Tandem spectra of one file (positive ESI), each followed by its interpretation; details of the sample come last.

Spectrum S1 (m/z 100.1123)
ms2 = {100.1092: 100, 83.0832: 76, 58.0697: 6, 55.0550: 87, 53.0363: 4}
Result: Neutral losses: C2H7N to 55.0550. By mass alone: 55.0550 C4H7+. It comes off at 5 s.

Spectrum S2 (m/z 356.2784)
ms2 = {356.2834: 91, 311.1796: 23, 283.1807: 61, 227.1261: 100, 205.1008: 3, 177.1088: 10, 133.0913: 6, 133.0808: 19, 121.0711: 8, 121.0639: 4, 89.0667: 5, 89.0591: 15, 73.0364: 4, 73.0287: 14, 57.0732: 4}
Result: By mass alone: 89.0591 C4H9O2+, 73.0287 C3H5O2+. It comes off at 6 s.

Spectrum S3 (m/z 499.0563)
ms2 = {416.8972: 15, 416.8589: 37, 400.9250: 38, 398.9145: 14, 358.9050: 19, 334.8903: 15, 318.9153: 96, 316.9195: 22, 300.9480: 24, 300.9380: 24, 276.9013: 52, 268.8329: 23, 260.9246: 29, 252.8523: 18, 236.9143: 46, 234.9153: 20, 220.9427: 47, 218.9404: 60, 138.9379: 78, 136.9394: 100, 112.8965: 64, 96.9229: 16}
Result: Likely inorganic or metal-containing ion. It comes off at 21 s.

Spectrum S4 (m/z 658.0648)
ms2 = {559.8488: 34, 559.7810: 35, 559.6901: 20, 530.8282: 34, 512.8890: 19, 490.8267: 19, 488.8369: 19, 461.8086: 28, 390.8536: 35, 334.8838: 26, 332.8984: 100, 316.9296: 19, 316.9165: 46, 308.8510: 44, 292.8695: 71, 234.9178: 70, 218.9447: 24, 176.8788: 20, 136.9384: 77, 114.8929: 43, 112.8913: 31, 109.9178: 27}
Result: Likely inorganic or metal-containing ion. It comes off at 22 s.

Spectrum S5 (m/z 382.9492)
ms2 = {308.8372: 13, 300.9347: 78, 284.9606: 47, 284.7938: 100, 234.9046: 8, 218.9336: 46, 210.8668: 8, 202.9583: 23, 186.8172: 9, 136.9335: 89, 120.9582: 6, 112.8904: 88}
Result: Likely inorganic or metal-containing ion. It comes off at 23 s.

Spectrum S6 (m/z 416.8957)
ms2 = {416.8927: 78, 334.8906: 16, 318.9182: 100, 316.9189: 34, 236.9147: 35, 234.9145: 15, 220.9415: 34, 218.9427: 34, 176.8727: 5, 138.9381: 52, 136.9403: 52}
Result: Likely inorganic or metal-containing ion. It comes off at 23 s.

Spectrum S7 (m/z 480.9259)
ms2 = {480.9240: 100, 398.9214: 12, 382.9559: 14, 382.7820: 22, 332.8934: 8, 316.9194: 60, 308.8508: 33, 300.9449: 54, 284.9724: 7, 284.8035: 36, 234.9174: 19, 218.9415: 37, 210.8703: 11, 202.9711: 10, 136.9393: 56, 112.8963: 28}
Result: Likely inorganic or metal-containing ion. It comes off at 23 s.

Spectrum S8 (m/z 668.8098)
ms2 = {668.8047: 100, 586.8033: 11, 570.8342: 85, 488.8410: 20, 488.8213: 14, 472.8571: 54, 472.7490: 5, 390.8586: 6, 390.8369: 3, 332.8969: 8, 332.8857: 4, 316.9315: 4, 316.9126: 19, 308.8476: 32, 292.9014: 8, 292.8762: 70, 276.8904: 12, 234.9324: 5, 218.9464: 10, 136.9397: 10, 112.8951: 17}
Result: Likely inorganic or metal-containing ion. It comes off at 24 s.

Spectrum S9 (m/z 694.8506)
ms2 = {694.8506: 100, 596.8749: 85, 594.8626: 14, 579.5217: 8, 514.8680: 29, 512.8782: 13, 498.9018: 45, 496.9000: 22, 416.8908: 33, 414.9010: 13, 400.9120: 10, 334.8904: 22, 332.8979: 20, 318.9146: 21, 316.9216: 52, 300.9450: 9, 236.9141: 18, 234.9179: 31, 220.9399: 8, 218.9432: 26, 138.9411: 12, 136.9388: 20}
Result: Likely inorganic or metal-containing ion. It comes off at 24 s.

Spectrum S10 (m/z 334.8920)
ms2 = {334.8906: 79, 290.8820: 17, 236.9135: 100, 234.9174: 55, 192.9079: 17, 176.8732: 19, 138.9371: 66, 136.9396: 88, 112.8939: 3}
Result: Likely inorganic or metal-containing ion. It comes off at 26 s.

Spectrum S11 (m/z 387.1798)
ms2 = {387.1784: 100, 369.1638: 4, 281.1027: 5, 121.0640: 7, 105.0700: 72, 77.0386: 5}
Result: [M+H]+ of C22H26O6; best candidate, uncertain: Cc1ccc(C2OC3COC(c4ccc(C)cc4)OC3C(C(O)CO)O2)cc1. It comes off at 26 s.
Fragment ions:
- 77.0386 C6H5+
- 105.0700 C8H9+
- 121.0640 C8H9O+
- 281.1027 C14H17O6+
- 387.1784 C22H27O6+ (precursor)
Candidates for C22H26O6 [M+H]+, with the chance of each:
- Cc1ccc(C2OC3COC(c4ccc(C)cc4)OC3C(C(O)CO)O2)cc1 (55%)
- Cc1ccccc1C1(C)OC2COC(c3ccccc3)OC2C(C(O)CO)O1 (4%)
- Cc1ccc(C2OCC(C3OC(c4ccc(C)cc4)OC3C(O)CO)O2)cc1 (4%)
- Cc1cccc(C2OC3COC(c4cccc(C)c4)OC3C(C(O)CO)O2)c1 (3%)
- something else (34%)

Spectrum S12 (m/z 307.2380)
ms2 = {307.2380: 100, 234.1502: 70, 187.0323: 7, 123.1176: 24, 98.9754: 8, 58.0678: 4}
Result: Ion formula probably C18H31N2O2+. This scan alone may not settle the call. It comes off at 31 s.
Fragment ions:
- 123.1176 C9H15+
- 234.1502 C14H20NO2+ (loss of C4H11N)
- 307.2380 C18H31N2O2+ (precursor)
Candidates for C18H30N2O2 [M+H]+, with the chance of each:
- CC1CCC2C(=O)N(C3CC(C)(C)NC(C)(C)C3)C(=O)C2C1 (16%)
- CC1CCCc2c1c(O)n(C1CC(C)(C)NC(C)(C)C1)c2O (5%)
- something else (79%)

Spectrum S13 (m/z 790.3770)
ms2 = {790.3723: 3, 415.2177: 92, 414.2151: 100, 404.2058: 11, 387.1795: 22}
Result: Likely formula C22H26O6 ([2M+NH4]+, ion C44H56NO12+). Another ion of the same compound would help confirm this. It comes off at 34 s.
Fragment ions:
- 387.1795 C22H27O6+
- 404.2058 C22H30NO6+
- 415.2177 C17H35O11+
- 790.3723 C44H56NO12+ (precursor)

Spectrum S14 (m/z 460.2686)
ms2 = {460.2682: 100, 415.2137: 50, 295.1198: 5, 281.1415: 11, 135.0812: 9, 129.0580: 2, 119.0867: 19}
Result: Ion formula probably C26H38NO6+. It comes off at 37 s.
Fragment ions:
- 135.0812 C9H11O+
- 281.1415 C18H19NO2+•
- 415.2137 C24H31O6+ (loss of C2H7N)
- 460.2682 C26H38NO6+ (precursor)

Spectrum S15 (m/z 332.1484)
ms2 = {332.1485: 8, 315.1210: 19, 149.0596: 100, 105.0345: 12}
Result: Likely Diethylene glycol dibenzoate, O=C(OCCOCCOC(=O)c1ccccc1)c1ccccc1 (C18H18O5, [M+NH4]+). Likely class: Benzene and substituted derivatives. It comes off at 39 s.
Fragment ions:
- 149.0596 C9H9O2+ (piece *CCOC(=O)c1ccccc1)
- 315.1210 C18H19O5+ (loss of NH3)
- 332.1485 C18H22NO5+ (precursor)
Candidates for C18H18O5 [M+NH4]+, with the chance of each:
- Diethylene glycol dibenzoate, O=C(OCCOCCOC(=O)c1ccccc1)c1ccccc1 (87%)
- something else (13%)

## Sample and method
Source: Homo sapiens
Treatment: one hour after acute exercise
Material: subcutaneous adipose tissue
Method: QTOF positive mode
Dataset: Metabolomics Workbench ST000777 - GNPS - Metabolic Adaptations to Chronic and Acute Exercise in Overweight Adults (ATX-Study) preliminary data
